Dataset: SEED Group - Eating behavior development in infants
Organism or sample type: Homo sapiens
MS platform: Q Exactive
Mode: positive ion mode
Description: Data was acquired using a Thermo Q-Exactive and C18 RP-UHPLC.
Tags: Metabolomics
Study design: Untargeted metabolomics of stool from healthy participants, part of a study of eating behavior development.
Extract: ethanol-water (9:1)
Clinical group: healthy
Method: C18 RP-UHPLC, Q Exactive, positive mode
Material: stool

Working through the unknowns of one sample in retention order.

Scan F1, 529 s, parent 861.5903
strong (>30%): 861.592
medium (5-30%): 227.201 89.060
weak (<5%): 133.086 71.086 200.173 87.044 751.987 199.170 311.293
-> Tentative composition C44H86NaO14+. A better scan would help confirm this.
Ranked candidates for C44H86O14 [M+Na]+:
  CCCCCCCCCCCC(=O)OCCOCCOCCOCCOCCOCCOCCOCCOCCOCCOCCOC(=O)CCCCCCCCC (0.24)
  none of these (0.76)
Annotated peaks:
  71.086 C5H11+
  87.044 C4H7O2+
  89.060 C4H9O2+
  199.170 C12H23O2+
  227.201 C14H27O2+
  311.293 C20H39O2+
  861.592 C44H86NaO14+ precursor

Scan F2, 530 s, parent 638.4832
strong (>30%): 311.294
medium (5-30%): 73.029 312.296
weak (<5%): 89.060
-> Tentatively CCCCCCCCCCCCCCCCCC(=O)OCCOCCOCCOCCOCCOCCOCCC(=O)O or a related isomer (C33H64O10, [M+NH4]+).
Ranked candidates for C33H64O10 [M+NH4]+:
  CCCCCCCCCCCCCCCCCC(=O)OCCOCCOCCOCCOCCOCCOCCC(=O)O (0.68)
  CCCCCCCCCCCCCCCCCC(=O)OCCOCCOCCOCCOCCOCCOCC(=O)OC (0.07)
  CCCCCCCCCCCCCCCCCC(=O)OCCOCC(OCCO)C1OCC(OCCO)C1OCCCO (0.03)
  none of these (0.22)
Annotated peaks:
  73.029 C3H5O2+
  89.060 C4H9O2+
  311.294 C20H39O2+

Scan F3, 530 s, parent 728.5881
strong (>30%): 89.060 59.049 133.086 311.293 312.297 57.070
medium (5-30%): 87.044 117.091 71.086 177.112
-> Tentatively CCCCCCCCCCCCCCCCCCOCCOCCOCCOCCOCCOCCOCCOCCOCCOCCO or a related isomer (C38H78O11, [M+NH4]+).
Ranked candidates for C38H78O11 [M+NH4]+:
  CCCCCCCCCCCCCCCCCCOCCOCCOCCOCCOCCOCCOCCOCCOCCOCCO (0.41)
  CCCCCCCCCCCCCCCCCCOCCOCCOCCOCCOCCOCCOCCOCC(O)COC(C)CO (0.05)
  none of these (0.54)
Annotated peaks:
  57.070 C4H9+
  59.049 C3H7O+
  71.086 C5H11+
  87.044 C4H7O2+
  117.091 C6H13O2+
  311.293 C20H39O2+

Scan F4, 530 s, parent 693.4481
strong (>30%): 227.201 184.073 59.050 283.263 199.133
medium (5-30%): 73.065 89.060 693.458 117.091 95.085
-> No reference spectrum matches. Formula: undetermined. Low-mass fragments fit 95.085 C7H11+, 89.060 C4H9O2+, 59.050 C3H7O+.

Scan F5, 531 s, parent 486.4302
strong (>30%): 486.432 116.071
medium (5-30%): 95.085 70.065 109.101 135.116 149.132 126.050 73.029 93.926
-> Tentative composition C32H56NO2+.
Ranked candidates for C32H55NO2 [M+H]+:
  C=CC(=O)NCCOC1CCC2(C)C(CCC3C2CCC2(C)C(C(C)CCCC(C)C)CCC32)C1 (0.14)
  none of these (0.86)
Annotated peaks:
  70.065 C4H8N+
  73.029 C3H5O2+
  95.085 C7H11+
  109.101 C8H13+
  116.071 C5H10NO2+
  135.116 C10H15+
  149.132 C11H17+
  486.432 C32H56NO2+ precursor

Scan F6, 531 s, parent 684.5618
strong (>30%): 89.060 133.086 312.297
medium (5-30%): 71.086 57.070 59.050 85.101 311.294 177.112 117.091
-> Tentatively CCCCCCCCCCCCCCOCC(C)OCC(C)OCC(C)OCC(C)OCCOCCOCCOCCOCCO or a related isomer (C36H74O10, [M+NH4]+). Likely class: Organooxygen compounds.
Ranked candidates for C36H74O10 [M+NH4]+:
  CCCCCCCCCCCCCCCCCCOCCOCCOCCOCCOCCOCCOCCOCCOCCO (0.18)
  CCCCCCCCCCCCCCOCC(C)OCC(C)OCC(C)OCC(C)OCCOCCOCCOCCOCCO (0.12)
  CCCCCCCCCCCCCCCCOCC(C)OCC(C)OCCOCCOCCOCCOCCOCCOCCO (0.11)
  CCCCCCCCCCCCCCCOCC(C)OCC(C)OCC(C)OCCOCCOCCOCCOCCOCCO (0.07)
  CCCCCCCCCCCCCOCC(C)OCC(C)OCC(C)OCC(C)OCC(C)OCCOCCOCCOCCO (0.04)
  none of these (0.48)
Annotated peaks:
  57.070 C4H9+
  59.050 C3H7O+
  71.086 C5H11+
  85.101 C6H13+
  117.091 C6H13O2+
  311.294 C20H39O2+

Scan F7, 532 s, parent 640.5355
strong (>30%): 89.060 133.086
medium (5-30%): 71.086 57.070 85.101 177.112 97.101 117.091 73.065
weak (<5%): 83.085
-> Tentatively CCCCCCCCCCCCCCCCCCOCCOCCOCCOCCOCCOCCOCCOCCO or a related isomer (C34H70O9, [M+NH4]+).
Ranked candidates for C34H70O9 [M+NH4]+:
  CCCCCCCCCCCCCCCCCCOCCOCCOCCOCCOCCOCCOCCOCCO (0.62)
  none of these (0.38)
Annotated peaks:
  57.070 C4H9+
  71.086 C5H11+
  73.065 C4H9O+
  83.085 C6H11+
  85.101 C6H13+
  97.101 C7H13+
  117.091 C6H13O2+

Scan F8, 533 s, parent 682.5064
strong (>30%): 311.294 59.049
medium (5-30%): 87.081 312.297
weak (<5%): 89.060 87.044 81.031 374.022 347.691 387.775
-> Tentatively CCCCCCCCCCCCCCCCCC(=O)OCCOCCOCCOCCOCCOCCOCCOCCC(=O)O or a related isomer (C35H68O11, [M+NH4]+).
Ranked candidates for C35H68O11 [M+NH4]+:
  CCCCCCCCCCCCCCCCCC(=O)OCCOCCOCCOCCOCCOCCOCCOCCC(=O)O (0.39)
  CCCCCCCCCCCCCCCCCC(=O)OCCOCCOCCOCCOCCOCCOCCOCC(=O)OC (0.28)
  none of these (0.33)
Annotated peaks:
  59.049 C3H7O+
  87.044 C4H7O2+
  87.081 C5H11O+
  89.060 C4H9O2+
  311.294 C20H39O2+

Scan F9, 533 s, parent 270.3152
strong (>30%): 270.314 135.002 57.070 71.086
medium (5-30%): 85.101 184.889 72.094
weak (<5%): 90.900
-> The ion is C18H40N+. Likely class: Organonitrogen compounds.
Annotated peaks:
  57.070 C4H9+
  71.086 C5H11+
  85.101 C6H13+
  270.314 C18H40N+ precursor

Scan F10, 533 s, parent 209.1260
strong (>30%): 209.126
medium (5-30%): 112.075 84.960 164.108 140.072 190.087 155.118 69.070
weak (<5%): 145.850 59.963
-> The ion is C9H18N2NaO2+. Another ion of the same compound would help confirm this.

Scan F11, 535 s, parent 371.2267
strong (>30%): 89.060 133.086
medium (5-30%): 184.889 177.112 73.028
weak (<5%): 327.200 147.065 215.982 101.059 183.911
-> Likely Octaethylene glycol, OCCOCCOCCOCCOCCOCCOCCOCCO (C16H34O9, [M+H]+).
Ranked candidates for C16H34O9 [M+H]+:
  Octaethylene glycol, OCCOCCOCCOCCOCCOCCOCCOCCO (0.89)
  none of these (0.11)
Annotated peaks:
  73.028 C3H5O2+
  89.060 C4H9O2+ (piece *CCOCCO)
  147.065 C6H11O4+
  177.112 C8H17O4+ (piece *CCOCCOCCOCCO)
  327.200 C14H31O8+ loss of C2H4O

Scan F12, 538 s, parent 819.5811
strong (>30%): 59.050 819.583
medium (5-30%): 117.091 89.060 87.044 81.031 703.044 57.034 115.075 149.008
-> C42H84NaO13+; most likely C42H84O13 as [M+Na]+. No structure assigned. Another ion of the same compound would help confirm this.
Annotated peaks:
  57.034 C3H5O+
  59.050 C3H7O+
  81.031 C3H6NaO+
  87.044 C4H7O2+
  89.060 C4H9O2+
  115.075 C6H11O2+
  117.091 C6H13O2+
  149.008 C4H5O6+
  819.583 C42H84NaO13+ precursor

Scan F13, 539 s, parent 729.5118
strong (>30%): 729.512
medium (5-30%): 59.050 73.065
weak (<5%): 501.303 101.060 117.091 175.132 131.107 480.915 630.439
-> C38H74NaO11+; most likely C38H74O11 as [M+Na]+. No structure assigned. Another ion of the same compound would help confirm this.
Annotated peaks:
  59.050 C3H7O+
  73.065 C4H9O+
  101.060 C5H9O2+
  117.091 C6H13O2+
  131.107 C7H15O2+
  501.303 C24H46NaO9+
  729.512 C38H74NaO11+ precursor

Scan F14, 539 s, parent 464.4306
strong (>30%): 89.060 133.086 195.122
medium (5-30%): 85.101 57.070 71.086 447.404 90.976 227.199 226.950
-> Tentatively 2-[2-[2-(2-octadecoxyethoxy)ethoxy]ethoxy]ethanol, CCCCCCCCCCCCCCCCCCOCCOCCOCCOCCO or a related isomer (C26H54O5, [M+NH4]+). Likely class: Organooxygen compounds.
Ranked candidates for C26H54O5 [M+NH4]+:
  2-[2-[2-(2-octadecoxyethoxy)ethoxy]ethoxy]ethanol, CCCCCCCCCCCCCCCCCCOCCOCCOCCOCCO (0.65)
  none of these (0.35)
Annotated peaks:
  57.070 C4H9+
  71.086 C5H11+
  85.101 C6H13+
  195.122 C8H19O5+
  227.199 C14H27O2+
  447.404 C26H55O5+ loss of NH3

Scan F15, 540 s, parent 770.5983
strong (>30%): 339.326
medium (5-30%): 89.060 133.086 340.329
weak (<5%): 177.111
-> C40H84NO12+; most likely C40H80O12 as [M+NH4]+. No structure assigned.
Ranked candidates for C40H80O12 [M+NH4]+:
  CCCCCCCCCCCCCCCCCCCC(=O)OCCOCCOCCOCCOCCOCCOCCOCCOCCOCCO (in silico) (0.14)
  CCCCCCCCC=CCCCCCCCCOCCOCCOCCOCCOCCOCCOCCOCCOCCOCCOCCO (in silico) (0.03)
  none of these (0.83)
Annotated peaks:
  89.060 C4H9O2+
  339.326 C22H43O2+
